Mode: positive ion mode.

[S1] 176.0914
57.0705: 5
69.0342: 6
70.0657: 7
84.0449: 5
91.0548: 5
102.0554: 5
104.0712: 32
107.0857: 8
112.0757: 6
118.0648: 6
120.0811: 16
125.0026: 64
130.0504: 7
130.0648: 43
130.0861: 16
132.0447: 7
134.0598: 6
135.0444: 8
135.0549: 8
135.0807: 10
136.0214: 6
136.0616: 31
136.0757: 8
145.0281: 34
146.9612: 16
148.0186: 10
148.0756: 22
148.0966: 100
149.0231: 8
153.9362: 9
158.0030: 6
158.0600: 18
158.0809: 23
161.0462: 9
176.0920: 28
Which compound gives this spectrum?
Composition C7H14NO4+; not identified further. The spectrum may be mixed. Observed at 11.2 min. CE 30.

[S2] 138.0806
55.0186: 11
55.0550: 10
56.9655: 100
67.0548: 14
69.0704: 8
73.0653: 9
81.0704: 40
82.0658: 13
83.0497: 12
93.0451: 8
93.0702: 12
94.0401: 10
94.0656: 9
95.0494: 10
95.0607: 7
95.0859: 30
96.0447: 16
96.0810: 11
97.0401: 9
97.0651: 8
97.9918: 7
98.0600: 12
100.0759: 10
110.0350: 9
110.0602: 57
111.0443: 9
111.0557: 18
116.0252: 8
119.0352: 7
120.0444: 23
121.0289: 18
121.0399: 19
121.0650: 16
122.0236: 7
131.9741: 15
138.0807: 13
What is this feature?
Small ions: 111.0557 C5H7N2O+, 110.0602 C6H8NO+, 98.0600 C5H8NO+, 97.0651 C6H9O+, 97.0401 C4H5N2O+, 96.0810 C6H10N+, 96.0447 C5H6NO+, 95.0607 C5H7N2+, 95.0494 C6H7O+, 94.0656 C6H8N+, 93.0702 C7H9+, 93.0451 C5H5N2+, 83.0497 C5H7O+, 82.0658 C5H8N+, 81.0704 C6H9+, 69.0704 C5H9+, 67.0548 C5H7+. The spectrum may be mixed. Observed at 11.2 min. CE 30.

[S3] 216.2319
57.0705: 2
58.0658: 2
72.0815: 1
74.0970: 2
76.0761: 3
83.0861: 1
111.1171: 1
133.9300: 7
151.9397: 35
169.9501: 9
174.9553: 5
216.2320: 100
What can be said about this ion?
Ion formula probably C13H30NO+. The call may need more than this one scan. Observed at 11.5 min. CE 30.

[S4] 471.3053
102.0916: 100 "C5H12NO+"
123.1169: 19 "C9H15+"
184.1699: 7 "C11H22NO+"
471.3037: 8 "C24H43N2O7+ (precursor)"
Identity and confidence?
Ion formula probably C24H43N2O7+. Estimated probability 0.80. Observed at 11.5 min. CE 30.

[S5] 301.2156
57.0706: 24 "C4H9+"
67.0549: 11 "C5H7+"
69.0706: 6 "C5H9+"
71.0861: 19 "C5H11+"
81.0705: 10 "C6H9+"
84.0448: 42
93.0700: 8 "C7H9+"
95.0859: 10 "C7H11+"
117.0701: 19 "C9H9+ loss of C11H20O2"
129.0701: 6 "C10H9+ loss of C10H20O2"
130.0499: 13
131.0856: 31 "C10H11+ loss of C10H18O2"
143.0854: 12 "C11H11+ loss of C9H18O2"
157.1010: 19 "C12H13+ loss of C8H16O2"
159.1163: 9 "C12H15+ loss of C8H14O2"
171.1162: 19 "C13H15+ loss of C7H14O2"
173.1318: 6 "C13H17+ loss of C7H12O2"
181.1013: 13
184.0994: 24
185.0956: 22 "C13H13O+ loss of C7H16O"
187.1109: 10
187.1476: 6 "C14H19+ loss of C6H10O2"
197.1899: 13 "C13H25O+ loss of C7H4O"
199.1111: 29
199.1482: 10 "C15H19+ loss of C5H10O2"
213.1271: 14 "C15H17O+ loss of C5H12O"
215.0645: 12
217.1223: 9 "C14H17O2+ loss of C6H12"
217.1583: 10 "C15H21O+ loss of C5H8O"
239.1796: 9 "C18H23+ loss of C2H6O2"
241.1949: 26 "C18H25+ loss of C2H4O2"
255.2110: 11 "C19H27+ loss of CH2O2"
265.1951: 10 "C20H25+ loss of 2 H2O"
283.2052: 39 "C20H27O+ loss of H2O"
296.2238: 25
301.2163: 100 "C20H29O2+ (precursor)"
Identity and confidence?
Composition C20H29O2+; not identified further. Estimated probability 0.97. Observed at 11.9 min. CE 30.

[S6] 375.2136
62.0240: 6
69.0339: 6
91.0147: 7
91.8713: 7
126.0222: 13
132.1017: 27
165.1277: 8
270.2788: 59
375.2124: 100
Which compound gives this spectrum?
Small ions: 165.1277 C11H17O+, 69.0339 C4H5O+. Observed at 12.1 min. CE 30.

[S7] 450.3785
50.0401: 1
50.0427: 3
57.0707: 1 "C4H9+"
71.0861: 1 "C5H11+"
86.0971: 1 "C5H12N+"
88.0757: 1 "C4H10NO+"
89.0601: 5
97.1012: 1 "C7H13+"
176.1280: 8 "C8H18NO3+"
184.0732: 1
220.1548: 4 "C10H22NO4+"
234.9125: 1
256.2638: 4 "C16H34NO+ loss of C8H18O5"
264.1810: 1 "C12H26NO5+ loss of C12H26O"
282.1905: 4
300.2909: 2 "C18H38NO2+ loss of C6H14O4"
318.3010: 1 "C18H40NO3+ loss of C6H12O3"
362.3249: 1
366.3019: 1 "C22H40NO3+ loss of C2H12O3"
375.4165: 1
377.0958: 1
406.3535: 1 "C22H48NO5+ loss of C2H4O"
450.3786: 100 "C24H52NO6+ (precursor)"
Best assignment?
Ion C24H52NO6+, likely [M]+ of C24H52NO6; structure open. Class: Organonitrogen compounds. Estimated probability 0.89. Observed at 12.2 min. CE 30.
Structure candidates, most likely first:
  CCCCCCCCCCCC[N+](CCO)(CCOCCO)CCOCCOCCO as [M]+ (in silico) (0.08)
  CCCCCCCCCCCC[N+](CCOCCO)(CCOCCO)CCOCCO as [M]+ (in silico) (0.05)
  CCCCCCCCCCCCN(CCOCCOCCO)CCOCCOCCO as [M+H]+ (0.04)
  something else (0.83)

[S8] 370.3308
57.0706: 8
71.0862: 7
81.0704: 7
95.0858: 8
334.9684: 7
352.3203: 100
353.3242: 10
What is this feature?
Composition C22H44NO3+; not identified further. Observed at 12.2 min. CE 30.

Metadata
Sample origin: Mus musculus
Instrument: Thermo Q Exactive Orbitrap
This injection: time: day 21 after surgery; material: kidney; method: positive mode; treatment: unilateral ischemia-reperfusion (UIR); strain: C57BL/6; surgery: UIR
Data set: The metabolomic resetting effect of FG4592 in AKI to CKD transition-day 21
